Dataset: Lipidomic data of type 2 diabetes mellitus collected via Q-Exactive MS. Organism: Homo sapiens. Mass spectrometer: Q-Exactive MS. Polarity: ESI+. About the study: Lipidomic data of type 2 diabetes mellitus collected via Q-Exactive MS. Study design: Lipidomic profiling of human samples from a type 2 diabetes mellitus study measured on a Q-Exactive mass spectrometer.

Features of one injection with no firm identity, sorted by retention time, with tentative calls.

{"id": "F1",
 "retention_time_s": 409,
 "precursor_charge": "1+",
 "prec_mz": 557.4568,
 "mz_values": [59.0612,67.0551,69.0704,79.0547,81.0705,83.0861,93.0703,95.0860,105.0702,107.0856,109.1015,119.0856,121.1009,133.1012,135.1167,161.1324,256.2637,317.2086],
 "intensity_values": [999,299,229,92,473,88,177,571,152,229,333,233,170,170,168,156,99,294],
 "ann": ["","C5H7+","C5H9+","C6H7+","C6H9+","C6H11+","C7H9+","C7H11+","C8H9+","C8H11+","C8H13+","C9H11+","C9H13+","C10H13+","C10H15+","C12H17+","",""]}
Ion formula probably C36H61O4+. This scan alone may not settle the call.

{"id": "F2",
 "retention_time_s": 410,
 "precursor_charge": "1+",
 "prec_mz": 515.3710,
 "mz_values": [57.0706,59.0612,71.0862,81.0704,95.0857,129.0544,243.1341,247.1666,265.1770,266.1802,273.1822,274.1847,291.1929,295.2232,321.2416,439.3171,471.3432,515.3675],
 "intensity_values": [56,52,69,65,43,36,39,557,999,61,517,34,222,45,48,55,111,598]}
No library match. No confident formula. Fragments with one fitting formula: 81.0704 C6H9+, 71.0862 C5H11+.

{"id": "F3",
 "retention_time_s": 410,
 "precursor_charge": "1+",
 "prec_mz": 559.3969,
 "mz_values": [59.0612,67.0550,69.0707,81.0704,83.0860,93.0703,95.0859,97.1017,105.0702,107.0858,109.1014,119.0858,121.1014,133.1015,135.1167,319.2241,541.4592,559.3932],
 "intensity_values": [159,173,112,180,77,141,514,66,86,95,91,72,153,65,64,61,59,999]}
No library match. No confident formula. Fragments with one fitting formula: 135.1167 C10H15+, 133.1015 C10H13+, 121.1014 C9H13+, 119.0858 C9H11+, 109.1014 C8H13+, 107.0858 C8H11+, 105.0702 C8H9+, 97.1017 C7H13+, 95.0859 C7H11+, 93.0703 C7H9+, 83.0860 C6H11+, 81.0704 C6H9+.

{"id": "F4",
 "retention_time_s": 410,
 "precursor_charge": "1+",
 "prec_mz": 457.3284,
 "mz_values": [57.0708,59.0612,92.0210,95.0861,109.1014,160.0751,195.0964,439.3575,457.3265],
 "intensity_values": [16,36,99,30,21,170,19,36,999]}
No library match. No confident formula. Fragments with one fitting formula: 109.1014 C8H13+, 95.0861 C7H11+.

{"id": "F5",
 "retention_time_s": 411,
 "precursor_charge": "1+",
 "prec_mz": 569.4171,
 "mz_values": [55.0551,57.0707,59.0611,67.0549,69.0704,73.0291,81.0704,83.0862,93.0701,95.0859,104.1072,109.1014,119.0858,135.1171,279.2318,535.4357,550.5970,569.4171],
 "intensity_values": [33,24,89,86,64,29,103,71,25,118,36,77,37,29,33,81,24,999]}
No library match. Tentative formulas, best first: C31H57N2O7+, score 0.08. Fragments with one fitting formula: 135.1171 C10H15+, 119.0858 C9H11+, 109.1014 C8H13+, 104.1072 C5H14NO+, 95.0859 C7H11+, 93.0701 C7H9+, 83.0862 C6H11+, 81.0704 C6H9+, 73.0291 C3H5O2+, 69.0704 C5H9+, 67.0549 C5H7+, 59.0611 C2H7N2+. Often a marker: 104.1072 (choline); isomers are possible.

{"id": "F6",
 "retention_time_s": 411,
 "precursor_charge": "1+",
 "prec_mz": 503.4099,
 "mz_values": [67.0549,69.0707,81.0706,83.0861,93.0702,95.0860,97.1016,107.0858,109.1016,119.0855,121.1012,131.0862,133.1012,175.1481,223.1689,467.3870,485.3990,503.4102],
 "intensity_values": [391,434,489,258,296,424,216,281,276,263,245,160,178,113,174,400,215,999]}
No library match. No confident formula. Fragments with one fitting formula: 133.1012 C10H13+, 131.0862 C10H11+, 121.1012 C9H13+, 119.0855 C9H11+, 109.1016 C8H13+, 107.0858 C8H11+, 97.1016 C7H13+, 95.0860 C7H11+, 93.0702 C7H9+, 83.0861 C6H11+, 81.0706 C6H9+, 67.0549 C5H7+.

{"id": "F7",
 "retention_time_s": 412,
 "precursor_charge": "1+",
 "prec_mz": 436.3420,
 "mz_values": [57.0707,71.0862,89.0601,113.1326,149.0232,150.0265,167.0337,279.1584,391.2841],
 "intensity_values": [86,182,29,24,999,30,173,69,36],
 "ann": ["C4H9+","C5H11+","","","C8H5O3+","","C8H7O4+","",""]}
C26H46NO4+; most likely C26H42O4 as [M+NH4]+. No structure assigned. Likely class: Benzene and substituted derivatives.
Possible structures for C26H42O4 [M+NH4]+ (probability): Dinonyl phthalate, CCCCCCCCCOC(=O)c1ccccc1C(=O)OCCCCCCCCC: 0.11; Octyl decyl phthalate, CCCCCCCCCCOC(=O)c1ccccc1C(=O)OCCCCCCCC: 0.05; 1-O-heptyl 2-O-undecyl benzene-1,2-dicarboxylate, CCCCCCCCCCCOC(=O)c1ccccc1C(=O)OCCCCCCC: 0.04; bis(2-ethylheptyl) benzene-1,2-dicarboxylate, CCCCCC(CC)COC(=O)c1ccccc1C(=O)OCC(CC)CCCCC: 0.03; none of these: 0.77

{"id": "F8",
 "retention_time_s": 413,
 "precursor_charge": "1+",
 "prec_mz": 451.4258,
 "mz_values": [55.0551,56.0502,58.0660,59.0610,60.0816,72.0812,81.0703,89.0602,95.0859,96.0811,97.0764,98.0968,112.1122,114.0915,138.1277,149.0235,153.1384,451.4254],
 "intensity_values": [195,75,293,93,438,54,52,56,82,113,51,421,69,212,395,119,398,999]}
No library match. No confident formula. Fragments with one fitting formula: 138.1277 C9H16N+, 114.0915 C6H12NO+, 112.1122 C7H14N+, 98.0968 C6H12N+, 97.0764 C5H9N2+, 96.0811 C6H10N+, 95.0859 C7H11+, 89.0602 C4H9O2+, 81.0703 C6H9+, 72.0812 C4H10N+, 59.0610 C2H7N2+, 56.0502 C3H6N+.

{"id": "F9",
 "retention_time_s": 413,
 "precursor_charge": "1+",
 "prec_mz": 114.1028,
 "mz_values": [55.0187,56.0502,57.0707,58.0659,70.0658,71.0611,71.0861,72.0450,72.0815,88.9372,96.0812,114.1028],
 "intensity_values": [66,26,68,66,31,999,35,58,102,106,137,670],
 "ann": ["","","C4H9+ loss of CH3N3","C3H8N+ loss of C2H4N2","","C3H7N2+ loss of C2H5N","","","C4H10N+ loss of CH2N2","","","precursor"]}
C5H12N3+; most likely C5H11N3 as [M+H]+. No structure assigned.

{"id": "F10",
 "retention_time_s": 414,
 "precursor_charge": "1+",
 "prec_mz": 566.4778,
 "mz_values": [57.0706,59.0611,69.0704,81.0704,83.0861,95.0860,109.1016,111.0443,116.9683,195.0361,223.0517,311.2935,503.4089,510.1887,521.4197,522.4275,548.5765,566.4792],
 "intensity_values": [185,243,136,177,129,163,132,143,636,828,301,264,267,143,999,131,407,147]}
Ion formula probably C34H64NO5+. This scan alone may not settle the call.

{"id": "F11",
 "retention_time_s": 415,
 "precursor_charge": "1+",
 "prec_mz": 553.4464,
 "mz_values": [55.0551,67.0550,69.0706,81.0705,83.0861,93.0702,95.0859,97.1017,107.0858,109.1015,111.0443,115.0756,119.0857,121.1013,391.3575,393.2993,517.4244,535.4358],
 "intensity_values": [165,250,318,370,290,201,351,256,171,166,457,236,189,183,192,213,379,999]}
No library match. No confident formula. Fragments with one fitting formula: 121.1013 C9H13+, 119.0857 C9H11+, 115.0756 C6H11O2+, 111.0443 C6H7O2+, 109.1015 C8H13+, 107.0858 C8H11+, 97.1017 C7H13+, 95.0859 C7H11+, 93.0702 C7H9+, 83.0861 C6H11+, 81.0705 C6H9+, 69.0706 C5H9+, 67.0550 C5H7+.

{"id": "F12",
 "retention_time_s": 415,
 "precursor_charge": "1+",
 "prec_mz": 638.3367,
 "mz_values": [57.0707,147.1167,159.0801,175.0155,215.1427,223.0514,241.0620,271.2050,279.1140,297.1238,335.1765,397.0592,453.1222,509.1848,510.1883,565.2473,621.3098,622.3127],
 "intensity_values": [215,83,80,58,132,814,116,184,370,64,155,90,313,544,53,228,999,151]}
The ion is C33H54NO7P2+.

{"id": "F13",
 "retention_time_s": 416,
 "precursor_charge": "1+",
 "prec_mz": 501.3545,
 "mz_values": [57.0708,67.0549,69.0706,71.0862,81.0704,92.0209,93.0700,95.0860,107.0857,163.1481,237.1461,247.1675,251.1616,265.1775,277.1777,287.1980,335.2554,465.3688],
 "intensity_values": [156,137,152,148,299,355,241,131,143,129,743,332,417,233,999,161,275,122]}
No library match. Tentative formulas, best first: C29H50NaO5+, score 0.09. Fragments with one fitting formula: 163.1481 C12H19+, 107.0857 C8H11+, 95.0860 C7H11+, 93.0700 C7H9+, 81.0704 C6H9+, 71.0862 C5H11+, 69.0706 C5H9+, 67.0549 C5H7+.

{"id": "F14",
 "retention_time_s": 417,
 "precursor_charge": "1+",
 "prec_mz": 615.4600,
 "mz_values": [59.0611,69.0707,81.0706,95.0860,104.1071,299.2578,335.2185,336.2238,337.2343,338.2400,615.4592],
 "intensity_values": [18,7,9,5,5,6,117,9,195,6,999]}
C36H64NaO6+; most likely C36H64O6 as [M+Na]+. No structure assigned.

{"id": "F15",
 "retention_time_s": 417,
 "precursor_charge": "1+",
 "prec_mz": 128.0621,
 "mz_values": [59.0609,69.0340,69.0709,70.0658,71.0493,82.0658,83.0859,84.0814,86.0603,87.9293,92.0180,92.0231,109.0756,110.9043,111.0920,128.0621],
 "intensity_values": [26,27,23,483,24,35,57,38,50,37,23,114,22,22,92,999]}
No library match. No confident formula.

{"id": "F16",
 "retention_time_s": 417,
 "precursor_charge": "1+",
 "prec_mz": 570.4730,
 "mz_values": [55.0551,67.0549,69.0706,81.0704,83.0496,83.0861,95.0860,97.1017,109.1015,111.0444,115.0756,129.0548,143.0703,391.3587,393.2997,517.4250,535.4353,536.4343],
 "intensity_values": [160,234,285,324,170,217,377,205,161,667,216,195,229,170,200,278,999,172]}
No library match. Tentative formulas, best first: C33H64NO6+, score 0.84. The first would be C33H60O6 as [M+NH4]+. Assuming C33H64NO6+: assigned ions: 536.4343 C32H58NO5+, 535.4353 C33H59O5+, 517.4250 C33H57O4+, 391.3587 C26H47O2+, 143.0703 C7H11O3+, 129.0548 C6H9O3+, 115.0756 C6H11O2+, 111.0444 C6H7O2+, 109.1015 C8H13+, 97.1017 C7H13+, 95.0860 C7H11+, 83.0861 C6H11+, 83.0496 C5H7O+, 81.0704 C6H9+, 69.0706 C5H9+, 67.0549 C5H7+, 55.0551 C4H7+.

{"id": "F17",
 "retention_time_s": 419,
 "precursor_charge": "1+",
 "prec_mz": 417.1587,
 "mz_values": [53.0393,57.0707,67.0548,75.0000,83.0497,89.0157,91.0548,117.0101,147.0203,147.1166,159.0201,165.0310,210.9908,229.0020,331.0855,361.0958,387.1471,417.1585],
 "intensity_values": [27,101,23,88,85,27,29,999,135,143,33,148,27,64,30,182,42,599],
 "ann": ["","C4H9+","","","C5H7O+","","","","C5H8O3P+","C11H15+","","","","","","","","precursor"]}
Tentatively CC(C)(C)c1ccc(OP2OCC3(COP(O)OC3)CO2)c(C(C)(C)C)c1 or a related isomer (C19H30O6P2, [M+H]+).
Possible structures for C19H30O6P2 [M+H]+ (probability): CC(C)(C)c1ccc(OP2OCC3(COP(O)OC3)CO2)c(C(C)(C)C)c1: 0.42; CCCCOP1OCC2(CO1)COP(Oc1ccc(C(C)(C)C)cc1)OC2 (in silico): 0.03; none of these: 0.55

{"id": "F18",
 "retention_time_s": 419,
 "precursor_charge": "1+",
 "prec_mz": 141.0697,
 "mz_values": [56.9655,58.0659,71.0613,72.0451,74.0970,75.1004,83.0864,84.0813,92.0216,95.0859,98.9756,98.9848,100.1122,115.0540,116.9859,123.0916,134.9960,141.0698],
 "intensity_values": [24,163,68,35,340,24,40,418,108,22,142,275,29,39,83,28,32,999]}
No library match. No confident formula.

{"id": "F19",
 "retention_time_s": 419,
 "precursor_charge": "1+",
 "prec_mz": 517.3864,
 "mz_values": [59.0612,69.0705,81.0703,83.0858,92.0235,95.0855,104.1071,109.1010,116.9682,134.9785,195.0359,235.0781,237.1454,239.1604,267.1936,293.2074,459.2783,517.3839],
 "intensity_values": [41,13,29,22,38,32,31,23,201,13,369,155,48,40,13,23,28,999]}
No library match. No confident formula. Fragments with one fitting formula: 109.1010 C8H13+, 104.1071 C5H14NO+, 95.0855 C7H11+, 83.0858 C6H11+, 81.0703 C6H9+.

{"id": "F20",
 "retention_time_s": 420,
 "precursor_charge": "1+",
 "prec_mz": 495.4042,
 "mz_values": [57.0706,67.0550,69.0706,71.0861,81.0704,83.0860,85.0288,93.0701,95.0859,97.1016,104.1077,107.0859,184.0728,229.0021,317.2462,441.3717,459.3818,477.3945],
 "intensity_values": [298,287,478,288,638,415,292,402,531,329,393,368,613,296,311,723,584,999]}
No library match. No confident formula. Mass differences fit H2O to 477.3945. Fragments with one fitting formula: 107.0859 C8H11+, 104.1077 C5H14NO+, 97.1016 C7H13+, 95.0859 C7H11+, 93.0701 C7H9+, 85.0288 C4H5O2+, 83.0860 C6H11+, 81.0704 C6H9+, 71.0861 C5H11+, 69.0706 C5H9+. Often a marker: 104.1077 (choline); isomers are possible.

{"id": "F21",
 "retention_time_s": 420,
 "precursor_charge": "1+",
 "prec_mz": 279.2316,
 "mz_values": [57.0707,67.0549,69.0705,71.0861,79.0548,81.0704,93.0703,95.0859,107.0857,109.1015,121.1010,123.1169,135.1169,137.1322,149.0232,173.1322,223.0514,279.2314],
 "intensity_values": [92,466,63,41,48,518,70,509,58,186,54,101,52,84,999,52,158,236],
 "ann": ["C4H9+","C5H7+","C5H9+","C5H11+","C6H7+","C6H9+","C7H9+","C7H11+","C8H11+","C8H13+","C9H13+","C9H15+","C10H15+","C10H17+","","","","precursor"]}
The ion is C18H31O2+. Likely class: Fatty Acyls.

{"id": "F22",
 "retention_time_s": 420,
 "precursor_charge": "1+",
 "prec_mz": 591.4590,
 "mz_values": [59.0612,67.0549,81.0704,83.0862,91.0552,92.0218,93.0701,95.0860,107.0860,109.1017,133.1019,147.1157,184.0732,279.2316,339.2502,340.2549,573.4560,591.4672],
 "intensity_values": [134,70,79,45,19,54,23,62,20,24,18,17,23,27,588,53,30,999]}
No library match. No confident formula. Fragments with one fitting formula: 95.0860 C7H11+, 83.0862 C6H11+, 81.0704 C6H9+, 67.0549 C5H7+.

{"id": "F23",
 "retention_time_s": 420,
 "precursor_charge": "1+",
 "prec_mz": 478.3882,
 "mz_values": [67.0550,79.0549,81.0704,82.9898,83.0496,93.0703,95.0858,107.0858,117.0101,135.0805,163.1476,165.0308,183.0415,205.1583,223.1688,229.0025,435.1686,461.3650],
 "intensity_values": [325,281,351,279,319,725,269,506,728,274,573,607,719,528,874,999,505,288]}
Ion formula probably C29H52NO4+.

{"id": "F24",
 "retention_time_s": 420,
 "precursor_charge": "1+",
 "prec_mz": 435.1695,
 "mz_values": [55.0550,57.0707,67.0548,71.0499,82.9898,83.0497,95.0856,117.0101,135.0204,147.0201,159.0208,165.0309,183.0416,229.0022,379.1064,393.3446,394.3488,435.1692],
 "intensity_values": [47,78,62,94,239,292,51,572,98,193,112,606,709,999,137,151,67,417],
 "ann": ["C4H7+","C4H9+","C5H7+","C4H7O+","H4O3P+","C5H7O+","C7H11+","","C4H8O3P+","C5H8O3P+","C6H8O3P+","C5H10O4P+","","","","","","precursor"]}
C19H33O7P2+; most likely C19H32O7P2 as [M+H]+. No structure assigned. Likely class: Benzene and substituted derivatives.
Possible structures for C19H32O7P2 [M+H]+ (probability): CC(C)(C)c1ccc(OP2OCC(CO)(COP(O)O)CO2)c(C(C)(C)C)c1 (in silico): 0.20; none of these: 0.80

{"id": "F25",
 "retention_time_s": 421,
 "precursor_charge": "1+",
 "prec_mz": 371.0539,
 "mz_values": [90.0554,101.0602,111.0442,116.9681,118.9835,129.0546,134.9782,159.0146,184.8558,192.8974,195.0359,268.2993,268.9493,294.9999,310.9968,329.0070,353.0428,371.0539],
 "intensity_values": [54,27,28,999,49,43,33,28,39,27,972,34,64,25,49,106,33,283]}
Likely metal adduct ion.
